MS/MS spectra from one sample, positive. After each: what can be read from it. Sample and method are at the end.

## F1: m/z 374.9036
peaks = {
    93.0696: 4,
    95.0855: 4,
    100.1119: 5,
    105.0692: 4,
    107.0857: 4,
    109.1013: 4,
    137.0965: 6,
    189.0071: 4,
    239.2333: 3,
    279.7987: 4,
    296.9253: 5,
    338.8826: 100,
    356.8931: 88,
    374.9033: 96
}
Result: Reads as inorganic or metal-containing ion. Confidence 0.80. RT = 9.9 min

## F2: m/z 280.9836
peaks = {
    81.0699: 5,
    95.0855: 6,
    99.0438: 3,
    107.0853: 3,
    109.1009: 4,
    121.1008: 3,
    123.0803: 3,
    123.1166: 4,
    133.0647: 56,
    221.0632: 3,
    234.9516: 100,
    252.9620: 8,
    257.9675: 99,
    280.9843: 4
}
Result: Reads as inorganic or metal-containing ion. Confidence 0.80. RT = 9.9 min

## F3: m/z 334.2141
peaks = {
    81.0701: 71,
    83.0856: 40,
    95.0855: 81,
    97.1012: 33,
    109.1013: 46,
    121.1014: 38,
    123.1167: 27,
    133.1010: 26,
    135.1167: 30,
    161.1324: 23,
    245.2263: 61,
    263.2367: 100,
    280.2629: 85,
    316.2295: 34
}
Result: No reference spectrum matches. Formula: undetermined. By mass alone: 161.1324 C12H17+, 135.1167 C10H15+, 133.1010 C10H13+, 123.1167 C9H15+, 121.1014 C9H13+, 109.1013 C8H13+, 97.1012 C7H13+, 95.0855 C7H11+, 83.0856 C6H11+, 81.0701 C6H9+. RT = 10.1 min

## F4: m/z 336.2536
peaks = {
    81.0700: (38, "C6H9+"),
    83.0856: (16, "C6H11+"),
    95.0856: (28, "C7H11+"),
    97.1013: (16, "C7H13+"),
    109.1012: (28, "C8H13+"),
    121.1012: (15, "C9H13+"),
    133.1010: (18, "C10H13+"),
    147.1167: (12, "C11H15+"),
    245.2264: (39, "C18H29+ (loss of C2H5NO3)"),
    263.2367: (36, "C18H31O+ (loss of C2H3NO2)"),
    280.2633: (38, "C18H34NO+ (loss of C2O2)"),
    294.9183: 71,
    312.9284: 24,
    336.2533: (100, "C20H34NO3+ precursor")
}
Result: Ion formula probably C20H34NO3+. The call may need more than this one scan. Confidence 0.67. RT = 10.3 min

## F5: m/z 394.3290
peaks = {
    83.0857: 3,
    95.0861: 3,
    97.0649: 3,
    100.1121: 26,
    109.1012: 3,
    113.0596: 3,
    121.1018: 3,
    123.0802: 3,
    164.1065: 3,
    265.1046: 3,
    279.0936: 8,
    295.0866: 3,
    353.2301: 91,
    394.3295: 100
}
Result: Composition C22H45NNaO3+; not identified further. Another ion of the same compound would help confirm this. RT = 10.3 min

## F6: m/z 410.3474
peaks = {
    85.1012: (23, "C6H13+"),
    89.0597: 100,
    97.1011: 3,
    99.1168: 3,
    100.1119: 5,
    130.0863: 3,
    133.0858: 57,
    151.0965: (5, "C6H15O4+"),
    177.1121: 11,
    195.1225: 4,
    239.1489: (22, "C10H23O6+"),
    243.2318: 6,
    287.2581: 3,
    393.3209: (35, "C21H45O6+ (loss of NH3)")
}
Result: [M+NH4]+ of C21H44O6; a weak lead is 2-[2-[2-[2-(2-undecoxyethoxy)ethoxy]ethoxy]ethoxy]ethanol, CCCCCCCCCCCOCCOCCOCCOCCOCCO or something close to it. Likely class: Organooxygen compounds. Confidence 0.66. RT = 10.4 min.
Chance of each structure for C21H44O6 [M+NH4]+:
- 2-[2-[2-[2-(2-undecoxyethoxy)ethoxy]ethoxy]ethoxy]ethanol, CCCCCCCCCCCOCCOCCOCCOCCOCCO, p=0.66
- CC(C)CCCCCCCCOCCOCCOCCOCCOCCO, p=0.05
- not listed, p=0.29

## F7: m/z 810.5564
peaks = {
    85.1012: (15, "C6H13+"),
    87.0441: (30, "C4H7O2+"),
    89.0597: (100, "C4H9O2+"),
    91.8647: 6,
    121.0647: (14, "C8H9O+"),
    131.0702: (10, "C6H11O3+"),
    133.0858: (71, "C6H13O3+"),
    147.0805: (10, "C10H11O+"),
    149.0961: (12, "C10H13O+"),
    163.1121: (6, "C11H15O+"),
    177.1127: (19, "C8H17O4+"),
    247.2061: (15, "C17H27O+"),
    291.2313: (22, "C19H31O2+"),
    810.5540: (7, "C41H80NO14+ precursor")
}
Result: [M+NH4]+ of C41H76O14; a weak lead is CCCCCCCCCc1ccc(OCCOCCOCCOCCOCCOCCOCCOCCOCCOCCOCCOCCOCCO)cc1 or something close to it. Confidence 0.52. RT = 10.5 min.
Chance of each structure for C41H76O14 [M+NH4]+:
- CCCCCCCCCc1ccc(OCCOCCOCCOCCOCCOCCOCCOCCOCCOCCOCCOCCOCCO)cc1, p=0.23
- CCCCCCC(C)(C)c1ccc(OCCOCCOCCOCCOCCOCCOCCOCCOCCOCCOCCOCCOCCO)cc1, p=0.05
- CCC(C)CCC(CC)c1ccc(OCCOCCOCCOCCOCCOCCOCCOCCOCCOCCOCCOCCOCCO)cc1, p=0.05
- CCCCCC(C)(CC)c1ccc(OCCOCCOCCOCCOCCOCCOCCOCCOCCOCCOCCOCCOCCO)cc1, p=0.03
- not listed, p=0.64

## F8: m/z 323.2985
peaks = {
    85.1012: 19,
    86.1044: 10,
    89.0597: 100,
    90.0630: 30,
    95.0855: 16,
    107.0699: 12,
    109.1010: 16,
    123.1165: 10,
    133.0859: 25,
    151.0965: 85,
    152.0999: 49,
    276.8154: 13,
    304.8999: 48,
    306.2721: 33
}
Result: [M+NH4]+ of C17H36O4; a weak lead is 2-[2-(2-undecoxyethoxy)ethoxy]ethanol, CCCCCCCCCCCOCCOCCOCCO or something close to it. Likely class: Organooxygen compounds. What was isolated is the M+1 isotope of that ion. Confidence 0.60. RT = 10.5 min

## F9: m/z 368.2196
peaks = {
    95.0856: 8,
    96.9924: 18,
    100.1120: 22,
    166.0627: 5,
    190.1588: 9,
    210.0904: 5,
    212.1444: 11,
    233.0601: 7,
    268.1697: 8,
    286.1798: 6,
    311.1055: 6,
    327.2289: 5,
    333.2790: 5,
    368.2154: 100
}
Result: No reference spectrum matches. Formula: undetermined. By mass alone: 100.1120 C6H14N+, 95.0856 C7H11+. RT = 10.5 min

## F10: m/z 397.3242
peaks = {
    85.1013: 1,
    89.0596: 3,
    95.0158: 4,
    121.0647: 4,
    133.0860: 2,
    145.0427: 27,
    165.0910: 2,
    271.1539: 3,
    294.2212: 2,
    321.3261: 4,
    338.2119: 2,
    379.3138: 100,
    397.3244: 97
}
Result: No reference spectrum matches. Tentative formulas, best first: C23H45N2OS+ (score 0.36, explains 65%). Neutral losses: H2O to 379.3138. RT = 10.6 min

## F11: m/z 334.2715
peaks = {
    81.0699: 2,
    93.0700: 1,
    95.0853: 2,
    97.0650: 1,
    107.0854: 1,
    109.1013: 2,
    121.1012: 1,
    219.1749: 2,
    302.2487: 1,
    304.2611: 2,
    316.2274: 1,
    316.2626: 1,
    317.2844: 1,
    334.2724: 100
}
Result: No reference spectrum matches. Tentative formulas, best first: C19H37NNaO2+ (score 0.10, explains 70%). Neutral losses: CH2O to 304.2611. By mass alone: 121.1012 C9H13+, 109.1013 C8H13+, 107.0854 C8H11+, 97.0650 C6H9O+, 95.0853 C7H11+, 93.0700 C7H9+, 81.0699 C6H9+. RT = 10.6 min

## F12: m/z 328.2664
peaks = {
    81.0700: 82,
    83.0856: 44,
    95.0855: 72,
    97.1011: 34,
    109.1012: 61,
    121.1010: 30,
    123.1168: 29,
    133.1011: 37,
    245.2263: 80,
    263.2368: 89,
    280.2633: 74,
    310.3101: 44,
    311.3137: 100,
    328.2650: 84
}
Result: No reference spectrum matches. Formula: undetermined. Neutral losses: CH4S to 280.2633. By mass alone: 123.1168 C9H15+, 121.1010 C9H13+, 109.1012 C8H13+, 97.1011 C7H13+, 95.0855 C7H11+, 83.0856 C6H11+, 81.0700 C6H9+. RT = 10.8 min

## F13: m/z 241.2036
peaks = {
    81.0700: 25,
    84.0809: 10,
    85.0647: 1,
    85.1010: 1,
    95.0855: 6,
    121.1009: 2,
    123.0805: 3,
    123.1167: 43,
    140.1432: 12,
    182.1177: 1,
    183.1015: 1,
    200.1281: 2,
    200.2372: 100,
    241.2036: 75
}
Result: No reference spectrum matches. Formula: undetermined. By mass alone: 140.1432 C9H18N+, 84.0809 C5H10N+. RT = 10.9 min

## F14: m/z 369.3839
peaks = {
    81.0698: 1,
    85.1012: 1,
    86.0964: 3,
    95.0855: 2,
    109.1009: 2,
    324.3260: (100, "C21H42NO+ (loss of C2H7N)"),
    369.3840: (61, "C23H49N2O+ precursor")
}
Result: [M+H]+ of C23H48N2O; a weak lead is Stearamidopropyl dimethylamine, CCCCCCCCCCCCCCCCCC(=O)NCCCN(C)C or something close to it. Likely class: Fatty Acyls. Confidence 0.52. RT = 10.9 min.
Chance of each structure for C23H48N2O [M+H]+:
- Stearamidopropyl dimethylamine, CCCCCCCCCCCCCCCCCC(=O)NCCCN(C)C, p=0.48
- not listed, p=0.52

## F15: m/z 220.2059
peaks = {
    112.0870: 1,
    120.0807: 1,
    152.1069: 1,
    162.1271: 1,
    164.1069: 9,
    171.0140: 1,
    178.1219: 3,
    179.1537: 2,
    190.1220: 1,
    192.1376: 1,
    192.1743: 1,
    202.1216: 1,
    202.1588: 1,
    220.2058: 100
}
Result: Ion formula probably C15H26N+. Another ion of the same compound would help confirm this. RT = 10.9 min

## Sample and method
Source given for the study: environmental samples
Instrument: Q Exactive
Material: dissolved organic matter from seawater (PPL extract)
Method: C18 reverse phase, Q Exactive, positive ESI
Extract: solid phase extraction (PPL), methanol
Study: Lab ETNP 2017 and 2018
Tags: DOM, marine metabolomes
